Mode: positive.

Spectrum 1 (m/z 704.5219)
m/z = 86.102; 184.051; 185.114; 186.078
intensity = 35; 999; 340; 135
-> A weak lead: PC 30:1, C38H74NO8P, [M+H]+. A better scan would help confirm this. Retention 22.3 min.

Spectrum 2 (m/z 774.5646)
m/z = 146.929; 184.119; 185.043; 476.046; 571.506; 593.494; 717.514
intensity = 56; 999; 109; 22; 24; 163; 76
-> Ion formula probably C42H81NO9P+. Some main peaks are unassigned, so the spectrum may be mixed. Retention 22.3 min.

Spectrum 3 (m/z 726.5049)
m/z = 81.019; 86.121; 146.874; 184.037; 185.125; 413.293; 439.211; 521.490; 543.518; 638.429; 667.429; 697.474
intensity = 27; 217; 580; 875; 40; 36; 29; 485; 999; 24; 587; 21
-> Ion formula probably C38H74NNaO8P+. Likely class: Glycerophospholipids. A better scan would help confirm this. Retention 22.3 min.
Peak assignments: 667.429 C35H65NaO8P+ (loss of C3H9N)

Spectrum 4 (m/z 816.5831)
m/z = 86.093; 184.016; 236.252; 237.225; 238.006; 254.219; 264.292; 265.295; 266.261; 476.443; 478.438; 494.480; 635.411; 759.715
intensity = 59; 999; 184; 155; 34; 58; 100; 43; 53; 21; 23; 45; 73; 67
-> Ion formula probably C44H82NO12+. A better scan would help confirm this. Retention 22.3 min.

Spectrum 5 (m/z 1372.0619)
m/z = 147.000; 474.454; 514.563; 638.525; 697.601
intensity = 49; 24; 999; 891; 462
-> Ion formula probably C74H150N4NaO12P2+. This ion alone may not settle the call. Some main peaks are unassigned, so the spectrum may be mixed. Retention 22.4 min.

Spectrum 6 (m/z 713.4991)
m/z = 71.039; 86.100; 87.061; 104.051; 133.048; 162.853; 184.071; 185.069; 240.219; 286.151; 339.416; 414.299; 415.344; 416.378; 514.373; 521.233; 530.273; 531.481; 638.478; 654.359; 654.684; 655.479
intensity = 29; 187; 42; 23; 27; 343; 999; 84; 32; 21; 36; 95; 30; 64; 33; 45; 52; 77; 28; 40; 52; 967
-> Ion formula probably C37H75KN2O6P+. A better scan would help confirm this. Some main peaks are unassigned, so the spectrum may be mixed. Retention 22.4 min.

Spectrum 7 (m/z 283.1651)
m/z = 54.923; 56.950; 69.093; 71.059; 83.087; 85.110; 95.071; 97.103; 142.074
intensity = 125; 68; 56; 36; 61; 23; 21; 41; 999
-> Ion formula probably C14H23N2O4+. A better scan would help confirm this. Retention 22.4 min.
Possible structures for C7H11NO2 [2M+H]+ (probability): 0.24 1-morpholin-4-ylprop-2-en-1-one, C=CC(=O)N1CCOCC1; 0.76 something else

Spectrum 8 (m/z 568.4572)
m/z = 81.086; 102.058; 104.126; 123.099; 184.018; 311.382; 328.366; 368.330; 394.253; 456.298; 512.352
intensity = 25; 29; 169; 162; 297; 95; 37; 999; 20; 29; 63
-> Ion formula probably C33H62NO6+. A better scan would help confirm this. Retention 22.4 min.

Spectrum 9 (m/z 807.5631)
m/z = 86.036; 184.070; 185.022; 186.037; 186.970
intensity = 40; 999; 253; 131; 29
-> Ion formula probably C45H80N2O8P+. Retention 22.4 min.

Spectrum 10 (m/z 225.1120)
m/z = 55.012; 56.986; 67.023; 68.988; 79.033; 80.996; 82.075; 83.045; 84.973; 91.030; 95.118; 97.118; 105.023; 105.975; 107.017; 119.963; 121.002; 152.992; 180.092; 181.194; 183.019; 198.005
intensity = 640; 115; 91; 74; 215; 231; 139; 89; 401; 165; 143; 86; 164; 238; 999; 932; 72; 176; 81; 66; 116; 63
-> Ion formula C12H17O4+; adduct and structure open. A better scan would help confirm this. Some main peaks are unassigned, so the spectrum may be mixed. Retention 22.4 min.

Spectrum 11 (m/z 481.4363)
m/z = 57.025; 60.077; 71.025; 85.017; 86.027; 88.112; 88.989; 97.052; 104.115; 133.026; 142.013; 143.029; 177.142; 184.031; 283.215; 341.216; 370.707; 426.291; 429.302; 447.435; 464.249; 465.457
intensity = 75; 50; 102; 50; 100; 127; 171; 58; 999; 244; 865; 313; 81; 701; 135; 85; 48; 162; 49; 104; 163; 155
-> Unknown. Retention 22.4 min.

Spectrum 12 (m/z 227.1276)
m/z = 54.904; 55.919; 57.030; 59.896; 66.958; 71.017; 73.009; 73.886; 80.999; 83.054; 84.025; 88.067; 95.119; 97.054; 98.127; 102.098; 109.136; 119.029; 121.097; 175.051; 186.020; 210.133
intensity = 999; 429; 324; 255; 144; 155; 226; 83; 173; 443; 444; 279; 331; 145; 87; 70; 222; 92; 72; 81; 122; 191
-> Ion formula C12H19O4+; adduct and structure open. A better scan would help confirm this. Some main peaks are unassigned, so the spectrum may be mixed. Retention 22.4 min.

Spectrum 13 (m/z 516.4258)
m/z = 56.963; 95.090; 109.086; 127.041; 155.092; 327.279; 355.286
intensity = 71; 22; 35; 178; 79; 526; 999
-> Ion formula C29H58NO6+; adduct and structure open. A better scan would help confirm this. Retention 22.4 min.

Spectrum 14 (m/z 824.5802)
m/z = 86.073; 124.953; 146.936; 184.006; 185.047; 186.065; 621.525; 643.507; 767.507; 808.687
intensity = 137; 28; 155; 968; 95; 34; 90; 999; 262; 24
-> Probably PC 38:5;O, C46H82NO9P, as [M+H]+. A better scan would help confirm this. Retention 22.4 min.
Peak assignments: 643.507 C44H67O3+ (loss of C2H16NO6P); 767.507 C42H74NO9P+•

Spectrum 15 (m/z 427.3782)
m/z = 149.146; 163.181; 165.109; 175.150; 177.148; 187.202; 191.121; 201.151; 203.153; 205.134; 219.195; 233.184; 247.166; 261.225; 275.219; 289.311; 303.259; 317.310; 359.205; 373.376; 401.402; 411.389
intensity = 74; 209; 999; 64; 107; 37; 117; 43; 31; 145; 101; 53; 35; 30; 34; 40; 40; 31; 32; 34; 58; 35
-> Ion formula C26H51O4+; adduct and structure open. A better scan would help confirm this. Some main peaks are unassigned, so the spectrum may be mixed. Retention 22.4 min.

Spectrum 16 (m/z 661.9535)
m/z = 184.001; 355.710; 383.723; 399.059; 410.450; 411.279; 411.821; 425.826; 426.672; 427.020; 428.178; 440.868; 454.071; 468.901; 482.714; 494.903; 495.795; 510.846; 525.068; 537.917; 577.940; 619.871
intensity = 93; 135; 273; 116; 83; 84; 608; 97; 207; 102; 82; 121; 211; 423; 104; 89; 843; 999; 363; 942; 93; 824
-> Likely inorganic or metal-containing ion. Retention 22.4 min.

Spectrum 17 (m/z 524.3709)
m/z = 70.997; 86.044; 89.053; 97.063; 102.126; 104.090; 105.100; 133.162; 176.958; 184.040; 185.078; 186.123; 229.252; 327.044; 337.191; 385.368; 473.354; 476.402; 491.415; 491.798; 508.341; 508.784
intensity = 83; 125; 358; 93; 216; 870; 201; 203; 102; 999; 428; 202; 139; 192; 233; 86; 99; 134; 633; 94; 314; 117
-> Ion formula C26H55NO7P+; adduct and structure open. A better scan would help confirm this. Some main peaks are unassigned, so the spectrum may be mixed. Retention 22.4 min.

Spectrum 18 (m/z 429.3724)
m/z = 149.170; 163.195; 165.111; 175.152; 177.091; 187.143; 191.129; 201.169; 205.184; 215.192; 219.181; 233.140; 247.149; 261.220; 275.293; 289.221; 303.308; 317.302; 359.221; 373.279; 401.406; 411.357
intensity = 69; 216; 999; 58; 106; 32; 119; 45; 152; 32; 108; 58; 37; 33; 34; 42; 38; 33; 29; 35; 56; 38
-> Ion formula probably C29H49O2+. A better scan would help confirm this. Some main peaks are unassigned, so the spectrum may be mixed. Retention 22.4 min.

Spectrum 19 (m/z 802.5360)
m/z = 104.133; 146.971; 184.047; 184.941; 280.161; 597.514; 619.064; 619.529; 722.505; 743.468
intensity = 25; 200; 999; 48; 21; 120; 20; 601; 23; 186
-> Ion formula probably C44H78NNaO8P+. A better scan would help confirm this. Retention 22.4 min.

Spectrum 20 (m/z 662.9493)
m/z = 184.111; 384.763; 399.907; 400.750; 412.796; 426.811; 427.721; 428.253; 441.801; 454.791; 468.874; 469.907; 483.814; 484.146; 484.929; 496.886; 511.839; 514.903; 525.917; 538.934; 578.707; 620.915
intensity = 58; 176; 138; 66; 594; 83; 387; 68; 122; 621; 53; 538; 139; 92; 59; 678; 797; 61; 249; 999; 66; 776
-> Likely inorganic or metal-containing ion. Retention 22.4 min.

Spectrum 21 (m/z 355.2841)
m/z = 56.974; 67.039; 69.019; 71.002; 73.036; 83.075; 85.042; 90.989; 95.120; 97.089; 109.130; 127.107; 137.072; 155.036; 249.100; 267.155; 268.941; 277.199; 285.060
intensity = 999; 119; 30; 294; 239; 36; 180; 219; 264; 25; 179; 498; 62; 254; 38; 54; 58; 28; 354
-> Ion formula probably C21H39O4+. A better scan would help confirm this. Some main peaks are unassigned, so the spectrum may be mixed. Retention 22.4 min.

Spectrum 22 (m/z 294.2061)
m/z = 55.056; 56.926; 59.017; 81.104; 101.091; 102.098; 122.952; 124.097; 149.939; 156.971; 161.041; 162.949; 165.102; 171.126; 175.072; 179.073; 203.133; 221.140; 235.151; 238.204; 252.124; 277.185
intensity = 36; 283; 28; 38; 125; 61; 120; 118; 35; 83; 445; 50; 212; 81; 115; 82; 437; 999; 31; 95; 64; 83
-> Ion formula probably C17H28NO3+. Some main peaks are unassigned, so the spectrum may be mixed. Retention 22.4 min.

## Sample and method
Species: Homo sapiens
MS platform: Orbitrap Eclipse
Method: MS/MS in quadrupole linear ion trap
Material: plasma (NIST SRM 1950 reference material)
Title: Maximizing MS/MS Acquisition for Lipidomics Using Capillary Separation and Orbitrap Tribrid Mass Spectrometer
Tags: lipidomics, nanoLC, tribrid instrument
MassIVE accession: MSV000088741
